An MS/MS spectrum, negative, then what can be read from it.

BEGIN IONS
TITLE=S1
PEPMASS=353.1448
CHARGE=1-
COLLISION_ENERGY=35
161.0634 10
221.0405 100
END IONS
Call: Tentative composition C14H25O10-. A better scan would help confirm this. Some main peaks are unassigned, so the spectrum may be mixed. tR 27.5 min.

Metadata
Listed for the study as a whole: Petroselinum crispum, blank sample
Instrument: LTQ-FT (Thermo Fisher Scientific)
Run details: tissue: root; treatment: cultivation shelf grown, 34S labeled; organism: Petroselinum crispum
Project: LC-MS analysis of parsley
Repository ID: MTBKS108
